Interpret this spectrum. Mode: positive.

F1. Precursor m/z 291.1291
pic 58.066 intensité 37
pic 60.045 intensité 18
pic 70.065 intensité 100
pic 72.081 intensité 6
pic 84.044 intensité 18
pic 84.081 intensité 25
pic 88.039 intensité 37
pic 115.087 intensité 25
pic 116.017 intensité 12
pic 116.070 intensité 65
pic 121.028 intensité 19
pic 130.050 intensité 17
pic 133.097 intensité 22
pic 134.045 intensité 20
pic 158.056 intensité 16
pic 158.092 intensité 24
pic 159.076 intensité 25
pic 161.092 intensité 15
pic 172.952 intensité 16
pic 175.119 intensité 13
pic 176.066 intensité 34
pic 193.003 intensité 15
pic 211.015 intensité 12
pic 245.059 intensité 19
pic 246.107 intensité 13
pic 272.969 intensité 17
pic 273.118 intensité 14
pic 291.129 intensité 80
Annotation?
Tentatively Argininosuccinic acid, N=C(NCCCC(N)C(=O)O)NC(CC(=O)O)C(=O)O or a related isomer (C10H18N4O6, [M+H]+). It comes off at 0.3 min.
Peak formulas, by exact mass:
58.066 = C3H8N+
60.045 = C2H6NO+
70.065 = C4H8N+
72.081 = C4H10N+
84.044 = C4H6NO+
84.081 = C5H10N+
88.039 = C3H6NO2+
115.087 = C5H11N2O+ (loss of C5H8N2O5)
116.070 = C5H10NO2+ (loss of C5H9N3O4)
121.028 = C7H5O2+ (loss of C3H14N4O4)
130.050 = C5H8NO3+ (loss of C5H11N3O3)
133.097 = C5H13N2O2+ (loss of C5H6N2O4)
134.045 = C4H8NO4+ (loss of C6H11N3O2)
158.056 = C5H8N3O3+ (loss of C5H11NO3)
158.092 = C6H12N3O2+ (loss of C4H7NO4)
159.076 = C6H11N2O3+ (loss of C4H8N2O3)
161.092 = C6H13N2O3+ (loss of C4H6N2O3)
175.119 = C6H15N4O2+ (loss of C4H4O4)
176.066 = C5H10N3O4+ (loss of C5H9NO2)
273.118 = C10H17N4O5+ (loss of H2O)
291.129 = C10H19N4O6+ (precursor)

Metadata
Species: Mus musculus
Acquired on: Q Exactive
Study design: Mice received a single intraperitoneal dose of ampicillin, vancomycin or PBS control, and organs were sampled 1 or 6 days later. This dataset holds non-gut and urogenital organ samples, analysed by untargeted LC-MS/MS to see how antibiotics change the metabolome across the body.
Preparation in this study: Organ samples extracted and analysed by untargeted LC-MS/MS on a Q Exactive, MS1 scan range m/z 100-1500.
Material: spleen
Sex: female
Title: ABX 3D Mouse Plates 22-28
Keywords: 3DMouse
